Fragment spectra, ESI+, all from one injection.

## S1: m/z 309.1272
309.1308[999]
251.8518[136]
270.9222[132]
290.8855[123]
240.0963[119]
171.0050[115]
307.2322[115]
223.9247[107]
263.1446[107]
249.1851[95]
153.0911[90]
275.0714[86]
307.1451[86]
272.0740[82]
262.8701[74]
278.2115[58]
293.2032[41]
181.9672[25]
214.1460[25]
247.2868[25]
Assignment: Ion formula probably C14H22NaO6+. This ion alone may not settle the call. Elutes at 6.2 min.

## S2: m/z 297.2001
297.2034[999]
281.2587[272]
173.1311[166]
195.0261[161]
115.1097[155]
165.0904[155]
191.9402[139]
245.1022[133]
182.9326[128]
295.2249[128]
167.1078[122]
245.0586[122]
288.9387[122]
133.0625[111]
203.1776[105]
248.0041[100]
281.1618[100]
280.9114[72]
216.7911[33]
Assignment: Ion formula probably C15H30NaO4+. This ion alone may not settle the call. Elutes at 5.8 min.

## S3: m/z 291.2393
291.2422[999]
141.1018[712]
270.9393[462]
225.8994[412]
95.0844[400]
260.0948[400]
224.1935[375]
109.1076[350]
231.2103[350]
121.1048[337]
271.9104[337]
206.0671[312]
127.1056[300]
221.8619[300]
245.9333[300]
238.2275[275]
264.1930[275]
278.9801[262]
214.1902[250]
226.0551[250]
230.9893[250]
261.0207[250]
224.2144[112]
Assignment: Ion formula probably C18H31N2O+. A better scan would help confirm this. Much of the strong signal is not assigned to this ion. Elutes at 5.7 min.

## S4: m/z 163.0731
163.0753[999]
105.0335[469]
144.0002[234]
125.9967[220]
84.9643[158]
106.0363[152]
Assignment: Ion formula probably C10H11O2+. A better scan would help confirm this. Elutes at 6.1 min.

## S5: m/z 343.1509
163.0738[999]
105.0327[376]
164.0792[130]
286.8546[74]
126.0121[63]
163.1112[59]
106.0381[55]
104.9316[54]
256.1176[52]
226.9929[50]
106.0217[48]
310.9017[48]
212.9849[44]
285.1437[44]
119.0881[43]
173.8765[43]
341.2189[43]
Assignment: Likely Di(propylene glycol) dibenzoate, CC(COCC(C)OC(=O)c1ccccc1)OC(=O)c1ccccc1 or a close isomer (C20H22O5, [M+H]+). A better scan would help confirm this. Estimated probability 0.70. Elutes at 6.0 min.
Ranked candidates for C20H22O5 [M+H]+: Di(propylene glycol) dibenzoate, CC(COCC(C)OC(=O)c1ccccc1)OC(=O)c1ccccc1 (0.41); 2-(2-benzoyloxypropoxy)propyl benzoate, CC(COC(=O)c1ccccc1)OCC(C)OC(=O)c1ccccc1 (0.07); 3-(3-benzoyloxypropoxy)propyl benzoate, O=C(OCCCOCCCOC(=O)c1ccccc1)c1ccccc1 (0.07); something else (0.45)
Peak assignments: m/z 105.0327 C7H5O+; m/z 163.0738 C10H11O2+ loss of C10H12O3; m/z 163.1112 C11H15O+ loss of C9H8O4

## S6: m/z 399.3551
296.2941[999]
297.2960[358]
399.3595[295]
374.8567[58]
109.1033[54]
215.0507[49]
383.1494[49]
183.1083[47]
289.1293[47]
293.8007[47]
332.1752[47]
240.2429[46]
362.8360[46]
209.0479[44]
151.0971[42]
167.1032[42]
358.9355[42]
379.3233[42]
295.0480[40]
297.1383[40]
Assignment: Likely pendecamaine, CCCCCCCCCCCCCCCC(=O)NCCC[N+](C)(C)CC(=O)[O-] or a close isomer (C23H46N2O3, [M+H]+). A better scan would help confirm this. Estimated probability 0.73. Elutes at 5.8 min.
Ranked candidates for C23H46N2O3 [M+H]+: pendecamaine, CCCCCCCCCCCCCCCC(=O)NCCC[N+](C)(C)CC(=O)[O-] (0.73); something else (0.27)
Peak assignments: m/z 296.2941 C19H38NO+ loss of C4H9NO2; m/z 399.3595 precursor

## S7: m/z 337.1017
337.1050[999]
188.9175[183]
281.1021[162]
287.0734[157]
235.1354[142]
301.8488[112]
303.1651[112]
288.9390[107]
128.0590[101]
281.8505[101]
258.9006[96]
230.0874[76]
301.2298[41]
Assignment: Ion formula probably C18H18NaO5+. This ion alone may not settle the call. Elutes at 5.9 min.

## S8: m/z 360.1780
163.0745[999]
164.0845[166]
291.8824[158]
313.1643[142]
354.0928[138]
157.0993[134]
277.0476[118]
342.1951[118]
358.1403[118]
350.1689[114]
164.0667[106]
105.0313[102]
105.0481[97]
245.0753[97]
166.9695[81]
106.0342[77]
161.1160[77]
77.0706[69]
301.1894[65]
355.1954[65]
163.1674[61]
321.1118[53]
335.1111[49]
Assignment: C20H26NO5+; most likely C20H25NO5 as [M+H]+. No structure assigned. A better scan would help confirm this. Estimated probability 0.75. Elutes at 6.1 min.
Peak assignments: m/z 161.1160 C8H17O3+ loss of C12H9NO2; m/z 163.0745 C10H11O2+ loss of C10H15NO3

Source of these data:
Species: Homo sapiens
Acquired on: maXis
Study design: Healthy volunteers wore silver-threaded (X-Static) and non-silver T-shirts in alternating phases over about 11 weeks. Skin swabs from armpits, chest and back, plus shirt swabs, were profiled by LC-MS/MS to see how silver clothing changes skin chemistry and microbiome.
Time: Week 5
Clinical group: healthy
Method: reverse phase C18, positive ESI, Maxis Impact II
Material: skin swab, chest
Study: Lululemon clothes study
Accession: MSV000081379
